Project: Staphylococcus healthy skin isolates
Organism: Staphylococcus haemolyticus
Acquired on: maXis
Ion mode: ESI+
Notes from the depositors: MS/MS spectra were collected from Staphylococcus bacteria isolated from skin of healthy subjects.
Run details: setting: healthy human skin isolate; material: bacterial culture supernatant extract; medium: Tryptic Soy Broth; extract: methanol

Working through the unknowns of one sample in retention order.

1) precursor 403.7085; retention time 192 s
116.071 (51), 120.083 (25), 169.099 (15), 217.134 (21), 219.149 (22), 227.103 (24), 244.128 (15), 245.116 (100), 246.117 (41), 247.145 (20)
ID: Low-mass fragments fit 116.071 C5H10NO2+. Formula: undetermined. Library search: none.

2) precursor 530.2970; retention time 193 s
127.087 (7, C6H11N2O+), 155.082 (14, C7H11N2O2+), 186.125 (20, C8H16N3O2+), 214.120 (21), 219.136 (18, C14H19O2+), 229.156 (100), 230.159 (14), 284.126 (13), 302.149 (10, C16H20N3O3+), 530.300 (73, C27H40N5O6+ precursor)
ID: [M+H]+ of C27H39N5O6; a weak lead is CCC(C)C(NC(=O)C1CCCN1C(=O)C(Cc1ccccc1)NC(=O)C1CCCN1C(=O)CN)C(=O)O or something close to it. Likely class: Polypeptides.
Chance of each structure for C27H39N5O6 [M+H]+: CCC(C)C(NC(=O)C1CCCN1C(=O)C(Cc1ccccc1)NC(=O)C1CCCN1C(=O)CN)C(=O)O (0.29); CC(C)CC(NC(=O)C1CCCN1C(=O)C(Cc1ccccc1)NC(=O)C1CCCN1C(=O)CN)C(=O)O (0.17); other (0.54)

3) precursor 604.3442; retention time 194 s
166.062 (51), 183.150 (37, C10H19N2O+), 211.146 (37), 229.159 (24, C16H21O+), 244.133 (23), 261.131 (21), 279.144 (31), 326.214 (30), 489.282 (21), 604.344 (100, C29H46N7O7+ precursor)
ID: Likely formula C29H45N7O7 ([M+H]+, ion C29H46N7O7+). Likely class: Polypeptides. A better scan would help confirm this.

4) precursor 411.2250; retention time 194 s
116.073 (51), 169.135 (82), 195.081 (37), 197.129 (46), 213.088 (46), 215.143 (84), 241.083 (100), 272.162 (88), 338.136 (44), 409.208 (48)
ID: Formula: undetermined. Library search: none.

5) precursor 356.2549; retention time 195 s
98.095 (9, C6H12N+), 116.071 (6, C5H10NO2+), 154.160 (14, C10H20N+), 197.167 (9), 211.178 (11, C12H23N2O+ loss of C6H11NO3), 229.164 (8), 239.103 (6), 239.176 (31, C13H23N2O2+ loss of C5H11NO2), 243.169 (64, C12H23N2O3+ loss of C6H11NO), 356.254 (100, C18H34N3O4+ precursor)
ID: Likely formula C18H33N3O4 ([M+H]+, ion C18H34N3O4+). Likely class: Carboxylic acids and derivatives. A better scan would help confirm this.

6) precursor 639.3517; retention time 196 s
167.084 (5, C13H11+), 201.139 (33, C13H17N2+), 202.142 (5), 229.136 (25, C14H17N2O+), 257.129 (36), 258.133 (6), 395.229 (8), 411.199 (6), 542.301 (4, C28H40N5O6+ loss of C5H7NO), 639.349 (100, C33H47N6O7+ precursor)
ID: Likely formula C33H46N6O7 ([M+H]+, ion C33H47N6O7+).

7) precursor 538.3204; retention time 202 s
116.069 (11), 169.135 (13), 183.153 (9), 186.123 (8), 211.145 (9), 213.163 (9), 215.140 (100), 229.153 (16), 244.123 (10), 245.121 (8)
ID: Low-mass fragments fit 169.135 C9H17N2O+, 116.069 C5H10NO2+. Formula: undetermined. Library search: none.

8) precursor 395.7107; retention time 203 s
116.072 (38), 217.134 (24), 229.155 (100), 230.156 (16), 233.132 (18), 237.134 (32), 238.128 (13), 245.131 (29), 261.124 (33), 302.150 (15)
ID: Low-mass fragments fit 116.072 C5H10NO2+. Formula: undetermined. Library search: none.

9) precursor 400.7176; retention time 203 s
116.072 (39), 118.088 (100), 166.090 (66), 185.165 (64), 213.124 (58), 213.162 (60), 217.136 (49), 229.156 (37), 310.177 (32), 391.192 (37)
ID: Low-mass fragments fit 116.072 C5H10NO2+. Formula: undetermined. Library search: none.

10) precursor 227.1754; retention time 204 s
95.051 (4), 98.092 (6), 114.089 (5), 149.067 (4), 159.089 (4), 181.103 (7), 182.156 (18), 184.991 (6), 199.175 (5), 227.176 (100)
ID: Ion formula C12H23N2O2+; adduct and structure open. A better scan would help confirm this.

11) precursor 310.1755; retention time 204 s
118.097 (9, C4H12N3O+ loss of C11H12O3), 165.077 (10), 165.097 (20), 193.098 (13, C10H13N2O2+ loss of C5H11NO2), 222.111 (10, C12H16NO3+ loss of C3H8N2O), 264.167 (16, C14H22N3O2+ loss of CH2O2), 265.156 (14, C14H21N2O3+ loss of CH3NO), 277.152 (9), 294.168 (9), 310.172 (100)
ID: Likely formula C15H23N3O4 ([M+H]+, ion C15H24N3O4+). Likely class: Carboxylic acids and derivatives. A better scan would help confirm this.

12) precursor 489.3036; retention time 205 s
116.068 (28), 183.150 (50, C10H19N2O+), 211.144 (43, C11H19N2O2+), 217.132 (28, C13H17N2O+), 229.153 (59, C11H21N2O3+), 245.131 (36, C19H17+), 245.184 (21, C12H25N2O3+), 279.168 (22), 326.204 (27, C16H28N3O4+ loss of C10H13NO), 489.305 (100, C26H41N4O5+ precursor)
ID: Tentative composition C26H41N4O5+.

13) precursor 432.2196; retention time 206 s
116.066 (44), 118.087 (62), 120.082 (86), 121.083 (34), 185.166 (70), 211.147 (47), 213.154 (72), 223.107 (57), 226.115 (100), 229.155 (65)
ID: Low-mass fragments fit 118.087 C5H12NO2+. Formula: undetermined. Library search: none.

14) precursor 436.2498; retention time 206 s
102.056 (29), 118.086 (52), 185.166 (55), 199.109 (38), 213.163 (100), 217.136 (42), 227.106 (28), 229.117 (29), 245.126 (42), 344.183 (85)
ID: Low-mass fragments fit 118.086 C5H12NO2+, 102.056 C4H8NO2+. Formula: undetermined. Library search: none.

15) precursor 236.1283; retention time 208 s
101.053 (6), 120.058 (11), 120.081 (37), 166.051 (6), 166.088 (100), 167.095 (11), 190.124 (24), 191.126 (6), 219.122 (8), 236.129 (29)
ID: Tentative composition C13H18NO3+.

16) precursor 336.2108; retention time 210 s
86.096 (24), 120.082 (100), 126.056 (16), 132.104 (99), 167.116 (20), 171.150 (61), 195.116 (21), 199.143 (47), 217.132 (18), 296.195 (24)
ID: Low-mass fragments fit 132.104 C6H14NO2+, 86.096 C5H12N+. Commonly read as 86.096 (leucine or isoleucine immonium), though other structures fit. Formula: undetermined. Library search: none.

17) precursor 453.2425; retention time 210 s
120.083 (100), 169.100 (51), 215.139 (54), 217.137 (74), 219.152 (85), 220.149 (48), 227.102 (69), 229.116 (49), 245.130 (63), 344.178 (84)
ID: Formula: undetermined. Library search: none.

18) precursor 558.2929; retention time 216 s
200.141 (40), 228.136 (30), 229.122 (18, C15H17O2+), 229.155 (100, C11H21N2O3+), 244.130 (16, C10H18N3O4+), 263.140 (26), 344.185 (18, C20H26NO4+), 360.199 (26), 445.254 (17), 558.285 (16, C28H40N5O7+ precursor)
ID: Tentative composition C28H40N5O7+. A better scan would help confirm this.

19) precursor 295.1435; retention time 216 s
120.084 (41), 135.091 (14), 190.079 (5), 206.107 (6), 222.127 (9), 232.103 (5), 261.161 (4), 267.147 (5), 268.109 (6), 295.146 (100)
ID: Tentative composition C18H19N2O2+. A better scan would help confirm this.

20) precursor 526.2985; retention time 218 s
86.097 (34, C5H12N+), 116.072 (32, C5H10NO2+), 215.138 (41, C10H19N2O3+), 229.156 (100), 245.134 (37), 263.141 (66), 279.174 (25), 312.197 (33), 397.283 (34, C20H37N4O4+ loss of C3H3N3O3), 526.300 (27, C23H40N7O7+ precursor)
ID: Tentative composition C23H40N7O7+. This spectrum alone may not be enough to confirm it.

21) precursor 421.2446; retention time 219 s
151.124 (6, C9H15N2+), 179.117 (13, C10H15N2O+), 207.113 (100, C11H15N2O2+), 208.118 (11), 215.139 (96, C10H19N2O3+), 216.144 (11), 229.155 (7, C11H21N2O3+ loss of C10H12N2O2), 251.149 (4, C12H19N4O2+ loss of C9H14O3), 421.250 (7)
ID: Likely formula C21H32N4O5 ([M+H]+, ion C21H33N4O5+). Likely class: Carboxylic acids and derivatives.

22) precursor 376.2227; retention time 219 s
116.070 (33, C5H10NO2+), 118.065 (23, C8H8N+), 174.129 (58, C12H16N+), 197.125 (27), 217.133 (47, C13H17N2O+ loss of C7H13NO3), 229.153 (27, C11H21N2O3+ loss of C9H9NO), 239.147 (32), 259.141 (47, C15H19N2O2+ loss of C5H11NO2), 263.142 (71), 376.221 (100, C20H30N3O4+ precursor)
ID: Tentative composition C20H30N3O4+. A better scan would help confirm this.

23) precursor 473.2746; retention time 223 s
174.130 (28), 175.131 (7), 215.139 (47, C10H19N2O3+), 229.156 (8), 231.150 (45, C14H19N2O+), 259.144 (31, C15H19N2O2+), 260.148 (5), 356.195 (5, C20H26N3O3+ loss of C5H11NO2), 360.194 (38), 473.274 (100, C25H37N4O5+ precursor)
ID: Tentative composition C25H37N4O5+.

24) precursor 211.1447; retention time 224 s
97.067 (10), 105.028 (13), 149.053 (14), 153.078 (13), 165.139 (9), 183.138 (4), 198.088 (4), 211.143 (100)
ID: Tentative composition C11H19N2O2+. A better scan would help confirm this.

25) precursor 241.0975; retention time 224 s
167.058 (15), 185.071 (13, C11H9N2O+ loss of C3H4O), 193.072 (11), 193.096 (4), 195.067 (5), 206.076 (5), 211.087 (46, C13H11N2O+ loss of CH2O), 214.058 (4), 223.086 (20, C14H11N2O+ loss of H2O), 241.097 (100, C14H13N2O2+ precursor)
ID: Likely formula C14H12N2O2 ([M+H]+, ion C14H13N2O2+). A better scan would help confirm this.
Chance of each structure for C14H12N2O2 [M+H]+: CCOC(=O)c1cc2c(cn1)[nH]c1ccccc12 (0.31); 1-Ethoxycarbonyl-beta-carboline, CCOC(=O)c1nccc2c1[nH]c1ccccc12 (0.06); other (0.63)

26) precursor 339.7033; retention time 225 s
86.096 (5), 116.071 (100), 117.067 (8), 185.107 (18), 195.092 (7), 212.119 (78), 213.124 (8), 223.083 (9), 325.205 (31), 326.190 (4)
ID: Low-mass fragments fit 116.071 C5H10NO2+, 86.096 C5H12N+. Formula: undetermined. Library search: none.

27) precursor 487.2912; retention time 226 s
188.144 (18, C13H18N+), 189.149 (8), 215.140 (39), 216.145 (8), 229.138 (15), 245.164 (24, C15H21N2O+), 273.159 (25), 374.207 (23), 375.213 (6), 487.292 (100, C26H39N4O5+ precursor)
ID: Tentative composition C26H39N4O5+.

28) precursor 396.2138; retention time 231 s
182.112 (10, C5H16N3O4+), 194.114 (23, C6H16N3O4+), 223.144 (100, C12H19N2O2+ loss of C7H11NO4), 224.147 (26), 263.191 (8), 269.148 (26, C13H21N2O4+ loss of C6H9NO2), 279.137 (48), 350.210 (13, C18H28N3O4+ loss of CH2O2), 351.215 (12), 396.212 (84, C19H30N3O6+ precursor)
ID: Likely formula C19H29N3O6 ([M+H]+, ion C19H30N3O6+). A better scan would help confirm this.

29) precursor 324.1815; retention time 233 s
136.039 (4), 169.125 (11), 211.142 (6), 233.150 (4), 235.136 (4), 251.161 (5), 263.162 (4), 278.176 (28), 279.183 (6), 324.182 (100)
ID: Mass differences fit CH2O2 to 278.176. Formula: undetermined. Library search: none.

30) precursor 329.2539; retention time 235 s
114.054 (2, C5H8NO2+), 116.074 (4), 130.097 (3, C5H12N3O+ loss of C11H21NO2), 158.093 (14, C6H12N3O2+ loss of C10H21NO), 172.168 (4), 175.120 (12, C6H15N4O2+ loss of C10H18O), 270.211 (11), 310.136 (2), 312.230 (12, C16H30N3O3+ loss of NH3), 329.255 (100, C16H33N4O3+ precursor)
ID: Likely formula C16H32N4O3 ([M+H]+, ion C16H33N4O3+). Likely class: Carboxylic acids and derivatives.
Chance of each structure for C16H32N4O3 [M+H]+: C10:0 N-Acyl Arginine, CCCCCCCCCC(=O)NC(CCCNC(=N)N)C(=O)O (in silico) (0.11); other (0.89)

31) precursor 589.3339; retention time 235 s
184.074 (7, C12H10NO+), 219.121 (7), 229.155 (38, C11H21N2O3+), 230.149 (9, C10H20N3O3+), 236.141 (25), 237.121 (7), 264.139 (14, C18H18NO+), 326.208 (100), 327.211 (10), 347.130 (8, C11H19N6O7+)
ID: Likely formula C29H44N6O7 ([M+H]+, ion C29H45N6O7+). A better scan would help confirm this.

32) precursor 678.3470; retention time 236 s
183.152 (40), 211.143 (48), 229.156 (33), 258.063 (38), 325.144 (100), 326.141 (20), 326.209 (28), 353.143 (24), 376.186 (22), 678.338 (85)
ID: Formula: undetermined. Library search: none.

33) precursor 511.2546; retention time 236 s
147.080 (43, C10H11O+), 171.154 (71), 183.151 (36), 245.110 (100, C17H13N2+), 255.114 (40), 267.087 (52), 268.073 (43), 363.151 (56), 455.262 (37, C25H35N4O4+ loss of C2O2), 508.296 (46)
ID: Likely formula C27H34N4O6 ([M+H]+, ion C27H35N4O6+). A better scan would help confirm this.

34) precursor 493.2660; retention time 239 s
194.119 (60, C11H16NO2+), 223.145 (79, C12H19N2O2+), 229.154 (21, C11H21N2O3+), 269.149 (32, C13H21N2O4+), 279.133 (58, C14H19N2O4+), 280.134 (17), 348.188 (25), 376.188 (46, C19H26N3O5+ loss of C5H11NO2), 447.263 (22, C23H35N4O5+ loss of CH2O2), 493.265 (100, C24H37N4O7+ precursor)
ID: Likely formula C24H36N4O7 ([M+H]+, ion C24H37N4O7+).
